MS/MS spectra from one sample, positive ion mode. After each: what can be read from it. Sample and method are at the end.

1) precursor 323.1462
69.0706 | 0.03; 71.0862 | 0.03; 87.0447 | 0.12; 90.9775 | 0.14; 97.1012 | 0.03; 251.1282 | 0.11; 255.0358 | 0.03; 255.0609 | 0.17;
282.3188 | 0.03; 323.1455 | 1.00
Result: By mass alone: 97.1012 C7H13+, 87.0447 C4H7O2+, 71.0862 C5H11+, 69.0706 C5H9+. No formula scored well. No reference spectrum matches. RT = 6.9 min

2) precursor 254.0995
87.0440 | 0.60 "C4H7O2+"; 101.0598 | 0.03; 172.0967 | 1.00 "C8H14NO3+ loss of C2H3NaO2"; 173.1006 | 0.10; 186.1150 | 0.03; 194.0793 | 0.05 "C8H13NNaO3+ loss of C2H4O2"; 254.0993 | 0.14 "C10H17NNaO5+ precursor"
Result: Tentatively 2-[acetyl(2-acetyloxyethyl)amino]ethyl acetate, CC(=O)OCCN(CCOC(C)=O)C(C)=O (C10H17NO5, [M+Na]+). Likely class: Carboxylic acids and derivatives. Confidence 0.65. RT = 7.2 min.
Chance of each structure for C10H17NO5 [M+Na]+: 2-[acetyl(2-acetyloxyethyl)amino]ethyl acetate, CC(=O)OCCN(CCOC(C)=O)C(C)=O: 0.65; none of these: 0.35

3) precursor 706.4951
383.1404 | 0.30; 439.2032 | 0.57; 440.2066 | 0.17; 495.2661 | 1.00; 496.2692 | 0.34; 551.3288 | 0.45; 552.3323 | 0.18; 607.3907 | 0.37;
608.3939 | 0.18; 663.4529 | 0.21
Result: Tentative formulas, best first: C37H74NO7P2+ (score 0.12, explains 96%). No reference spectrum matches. RT = 7.3 min

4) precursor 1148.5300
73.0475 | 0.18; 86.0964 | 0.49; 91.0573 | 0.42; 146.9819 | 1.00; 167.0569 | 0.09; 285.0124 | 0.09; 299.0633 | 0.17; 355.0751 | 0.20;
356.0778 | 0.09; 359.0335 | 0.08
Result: By mass alone: 86.0964 C5H12N+. Possible markers: 86.0964 (leucine or isoleucine immonium). No formula scored well. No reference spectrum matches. RT = 7.3 min

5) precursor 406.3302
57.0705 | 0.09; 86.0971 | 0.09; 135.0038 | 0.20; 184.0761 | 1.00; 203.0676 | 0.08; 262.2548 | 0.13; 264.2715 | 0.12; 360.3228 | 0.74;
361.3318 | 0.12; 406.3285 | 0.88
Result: By mass alone: 86.0971 C5H12N+, 57.0705 C4H9+. No formula scored well. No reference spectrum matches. RT = 7.0 min

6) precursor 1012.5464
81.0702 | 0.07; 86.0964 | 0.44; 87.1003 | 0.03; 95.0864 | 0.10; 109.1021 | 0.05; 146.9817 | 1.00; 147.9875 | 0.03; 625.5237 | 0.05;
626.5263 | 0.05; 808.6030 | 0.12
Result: By mass alone: 95.0864 C7H11+, 86.0964 C5H12N+, 81.0702 C6H9+. Possible markers: 86.0964 (leucine or isoleucine immonium). No formula scored well. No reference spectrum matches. RT = 7.1 min

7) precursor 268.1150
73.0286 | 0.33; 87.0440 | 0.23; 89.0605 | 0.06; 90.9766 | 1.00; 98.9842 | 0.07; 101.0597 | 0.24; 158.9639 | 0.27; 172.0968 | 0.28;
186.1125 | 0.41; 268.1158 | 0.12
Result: By mass alone: 89.0605 C4H9O2+, 87.0440 C4H7O2+, 73.0286 C3H5O2+. No formula scored well. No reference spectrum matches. RT = 7.0 min

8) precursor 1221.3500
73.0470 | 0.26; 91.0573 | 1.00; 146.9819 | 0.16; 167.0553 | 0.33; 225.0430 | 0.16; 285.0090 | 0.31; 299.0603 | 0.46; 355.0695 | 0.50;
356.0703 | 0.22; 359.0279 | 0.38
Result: Reads as siloxane background ion. Confidence 0.95. RT = 7.0 min

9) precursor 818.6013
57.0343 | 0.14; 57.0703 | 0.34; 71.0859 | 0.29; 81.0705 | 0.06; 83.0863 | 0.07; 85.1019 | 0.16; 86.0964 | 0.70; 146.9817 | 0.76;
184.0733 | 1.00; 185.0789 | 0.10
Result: By mass alone: 86.0964 C5H12N+, 85.1019 C6H13+, 83.0863 C6H11+, 81.0705 C6H9+, 71.0859 C5H11+, 57.0703 C4H9+, 57.0343 C3H5O+. No formula scored well. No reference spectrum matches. RT = 7.1 min

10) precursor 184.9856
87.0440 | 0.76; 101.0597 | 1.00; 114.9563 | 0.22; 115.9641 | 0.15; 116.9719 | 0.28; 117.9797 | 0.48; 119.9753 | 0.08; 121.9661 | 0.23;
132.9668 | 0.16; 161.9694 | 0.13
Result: Reads as inorganic or metal-containing ion. Confidence 0.80. RT = 7.1 min

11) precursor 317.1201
55.0186 | 0.09 "C3H3O+"; 80.9485 | 0.05; 81.9987 | 0.02; 83.0342 | 0.02; 90.9774 | 0.04; 113.0596 | 0.55 "C6H9O2+"; 181.9505 | 0.03; 317.1198 | 1.00 "C12H22NaO8+ precursor"
Result: Tentative composition C12H22NaO8+. Likely class: Carboxylic acids and derivatives. Another ion of the same compound would help confirm this. Confidence 0.89. RT = 6.9 min

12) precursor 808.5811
57.0703 | 0.05 "C4H9+"; 67.0545 | 0.06 "C5H7+"; 71.0857 | 0.05 "C5H11+"; 81.0699 | 0.09 "C6H9+"; 86.0964 | 0.44 "C5H12N+"; 95.0854 | 0.09 "C7H11+"; 146.9818 | 1.00 "C2H5NaO4P+"; 184.0734 | 0.06;
625.5143 | 0.12; 626.5152 | 0.05
Result: C44H84NNaO8P+; most likely C44H84NO8P as [M+Na]+. No structure assigned. Likely class: Glycerophospholipids. Confidence 0.73. RT = 7.2 min

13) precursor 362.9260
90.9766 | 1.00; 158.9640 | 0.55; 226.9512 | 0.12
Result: Reads as salt cluster ion (C5H5O10Na6+). Confidence 0.94. RT = 7.1 min

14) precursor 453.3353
79.8941 | 0.03; 90.9771 | 0.12; 181.9506 | 0.05; 187.0366 | 1.00 "C9H8NaO3+"; 188.0424 | 0.13; 413.2705 | 0.04; 453.3357 | 0.24 "C28H46NaO3+ precursor"
Result: Tentative composition C28H46NaO3+. Confidence 0.58. RT = 7.3 min.
Chance of each structure for C28H46O3 [M+Na]+: Cc1c(O)cc2c(c1C=O)OC(C)(CCCC(C)CCCC(C)CCCC(C)C)CC2: 0.11; Cc1cc(O)c(C=O)c2c1OC(C)(CCCC(C)CCCC(C)CCCC(C)C)CC2: 0.10; CC(=O)c1c(O)ccc2c1OC(C)(CCCC(C)CCCC(C)CCCC(C)C)CC2: 0.06; CC(=O)c1cc2c(cc1O)OC(C)(CCCC(C)CCCC(C)CCCC(C)C)CC2: 0.04; none of these: 0.69

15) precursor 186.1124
87.0440 | 0.71 "C4H7O2+ loss of C5H9NO"; 101.0596 | 1.00 "C5H9O2+ loss of C4H7NO"; 116.9516 | 0.12; 118.9673 | 0.14; 119.9752 | 0.27; 121.9661 | 0.26; 123.9643 | 0.10; 134.9623 | 0.10;
163.9646 | 0.07; 186.1125 | 0.39 "C9H16NO3+ precursor"
Result: Tentative composition C9H16NO3+. Confidence 0.63. RT = 7.1 min

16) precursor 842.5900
57.0704 | 0.06 "C4H9+"; 67.0548 | 0.06 "C5H7+"; 71.0861 | 0.08 "C5H11+"; 81.0705 | 0.07 "C6H9+"; 86.0965 | 0.54 "C5H12N+"; 121.1024 | 0.06; 146.9818 | 1.00; 184.0734 | 1.00 "C5H15NO4P+";
411.0364 | 0.05; 625.5289 | 0.08 "C38H74O4P+"
Result: Tentative composition C46H85NO10P+. Confidence 0.57. RT = 7.3 min

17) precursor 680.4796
57.0703 | 0.18 "C4H9+ from *C(C)(C)C"; 383.1410 | 0.34 "C22H24O4P+"; 439.2030 | 0.61 "C26H32O4P+"; 440.2072 | 0.20; 495.2661 | 1.00 "C30H40O4P+"; 496.2698 | 0.40; 551.3288 | 0.42 "C34H48O4P+"; 607.3911 | 0.41 "C38H56O4P+ loss of C4H11N";
608.3949 | 0.22 "C38H57O4P+•"; 663.4517 | 0.19 "C42H64O4P+ loss of NH3"
Result: [M+NH4]+ of C42H63O4P, probably Tris(2,4-di-tert-butylphenyl)phosphate, CC(C)(C)c1ccc(OP(=O)(Oc2ccc(C(C)(C)C)cc2C(C)(C)C)Oc2ccc(C(C)(C)C)cc2C(C)(C)C)c(C(C)(C)C)c1. Likely class: Organic phosphoric acids and derivatives. Confidence 0.86. RT = 7.2 min.
Chance of each structure for C42H63O4P [M+NH4]+: Tris(2,4-di-tert-butylphenyl)phosphate, CC(C)(C)c1ccc(OP(=O)(Oc2ccc(C(C)(C)C)cc2C(C)(C)C)Oc2ccc(C(C)(C)C)cc2C(C)(C)C)c(C(C)(C)C)c1: 0.86; none of these: 0.14

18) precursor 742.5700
57.0707 | 0.14 "C4H9+"; 71.0860 | 0.05 "C5H11+"; 85.1016 | 0.03; 86.0973 | 0.24 "C5H12N+"; 146.9836 | 0.11 "C4H4O4P+"; 184.0734 | 1.00; 379.6816 | 0.03; 522.2653 | 0.03
Result: Tentative composition C40H82NNaO7P+. Confidence 0.53. RT = 7.2 min

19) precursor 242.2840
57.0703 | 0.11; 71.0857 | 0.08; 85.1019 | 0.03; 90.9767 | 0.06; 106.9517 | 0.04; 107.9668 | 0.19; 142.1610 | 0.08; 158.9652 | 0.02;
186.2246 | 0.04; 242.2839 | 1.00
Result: Composition C16H36N+; not identified further. RT = 6.9 min

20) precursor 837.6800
57.0706 | 0.04 "C4H9+"; 73.0291 | 0.05 "C3H5O2+"; 86.0964 | 0.60 "C5H12N+"; 90.9773 | 0.16; 146.9818 | 0.65 "C2H5NaO4P+"; 158.9657 | 0.15; 184.0735 | 1.00; 226.9515 | 0.33;
654.6303 | 0.12; 778.6124 | 0.05 "C44H86NNaO6P+ loss of C3H9N"
Result: Tentative composition C47H95N2NaO6P+. Confidence 0.65. RT = 7.3 min

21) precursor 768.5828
57.0703 | 0.20 "C4H9+"; 69.0708 | 0.12 "C5H9+"; 71.0864 | 0.15 "C5H11+"; 83.0864 | 0.14 "C6H11+"; 85.1019 | 0.13 "C6H13+"; 86.0964 | 0.50 "C5H12N+"; 97.1021 | 0.11 "C7H13+"; 146.9817 | 0.50 "C2H5NaO4P+";
184.0734 | 1.00; 226.9550 | 0.10
Result: Tentative composition C42H84NNaO7P+. Likely class: Glycerophospholipids. Confidence 0.85. RT = 7.0 min

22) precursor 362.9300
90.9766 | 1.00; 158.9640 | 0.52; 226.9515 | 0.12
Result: Reads as salt cluster ion (C2H9O10SNa6+). Confidence 0.97. RT = 7.3 min

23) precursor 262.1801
58.0660 | 0.19 "C3H8N+"; 96.0377 | 0.03; 164.8376 | 0.03; 232.8486 | 0.04; 262.1794 | 1.00 "C16H24NO2+ precursor"
Result: Tentative composition C16H24NO2+. Confidence 0.87. RT = 7.0 min.
Chance of each structure for C16H25NO3 [M+H-H2O]+: Axomadol, COc1cccc(C2(O)CC(O)CCC2CN(C)C)c1: 0.30; none of these: 0.70

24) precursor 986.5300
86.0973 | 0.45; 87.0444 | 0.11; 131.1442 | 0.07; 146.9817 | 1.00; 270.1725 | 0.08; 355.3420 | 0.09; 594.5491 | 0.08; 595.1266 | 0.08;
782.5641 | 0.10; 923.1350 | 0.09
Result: By mass alone: 87.0444 C4H7O2+, 86.0973 C5H12N+. Possible markers: 86.0973 (leucine or isoleucine immonium). No formula scored well. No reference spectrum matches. RT = 7.2 min

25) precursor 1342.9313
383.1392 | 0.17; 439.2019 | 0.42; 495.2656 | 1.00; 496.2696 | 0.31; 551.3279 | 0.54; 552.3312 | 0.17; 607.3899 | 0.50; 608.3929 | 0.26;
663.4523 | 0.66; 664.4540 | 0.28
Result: Tentative composition C84H130NO8P2+. Another ion of the same compound would help confirm this. Much of the strong signal is not assigned to this ion. RT = 7.3 min

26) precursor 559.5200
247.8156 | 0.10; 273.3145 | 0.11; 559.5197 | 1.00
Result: Tentative composition C34H68N2NaO2+. Another ion of the same compound would help confirm this. RT = 6.9 min

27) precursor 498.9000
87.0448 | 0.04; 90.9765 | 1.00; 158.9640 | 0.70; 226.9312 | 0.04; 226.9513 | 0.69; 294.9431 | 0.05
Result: Reads as salt cluster ion (C7H3O10F6Na6+). Confidence 0.96. RT = 7.3 min

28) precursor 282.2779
57.0703 | 0.36 "C4H9+"; 69.0702 | 0.32 "C5H9+"; 71.0863 | 0.23 "C5H11+"; 83.0863 | 0.24 "C6H11+"; 85.1019 | 0.17 "C6H13+"; 97.1021 | 0.22 "C7H13+"; 101.0607 | 0.19; 240.2716 | 0.20;
242.2840 | 1.00; 282.2780 | 0.68 "C18H36NO+ precursor"
Result: Tentative composition C18H36NO+. Confidence 0.61. RT = 7.0 min.
Chance of each structure for C18H37NO2 [M+H-H2O]+: N-[(2S,3R)-3-hydroxyhexadecan-2-yl]acetamide, CCCCCCCCCCCCCC(O)C(C)NC(C)=O: 0.16; N-(16-hydroxyhexadecyl)acetamide, CC(=O)NCCCCCCCCCCCCCCCCO: 0.05; N-(1-hydroxyhexadecan-2-yl)acetamide, CCCCCCCCCCCCCCC(CO)NC(C)=O: 0.03; none of these: 0.76

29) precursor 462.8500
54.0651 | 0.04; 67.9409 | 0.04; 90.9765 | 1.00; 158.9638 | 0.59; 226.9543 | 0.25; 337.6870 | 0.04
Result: Reads as salt cluster ion (C4H8O10Cl2Na6K+). Confidence 0.87. RT = 7.1 min

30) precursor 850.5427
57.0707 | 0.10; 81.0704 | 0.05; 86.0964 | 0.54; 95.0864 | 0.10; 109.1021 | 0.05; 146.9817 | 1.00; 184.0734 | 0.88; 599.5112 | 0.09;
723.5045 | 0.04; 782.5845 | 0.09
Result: By mass alone: 109.1021 C8H13+, 95.0864 C7H11+, 86.0964 C5H12N+, 57.0707 C4H9+. No formula scored well. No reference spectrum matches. RT = 6.9 min

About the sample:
Organism or sample type: Homo sapiens
Mass spectrometer: Q Exactive
Preparation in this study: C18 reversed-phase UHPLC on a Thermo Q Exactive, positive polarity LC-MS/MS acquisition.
Material: blood plasma
Method: C18 RP-UHPLC, positive mode, Q Exactive
Data set: ONR HumanStudy
Repository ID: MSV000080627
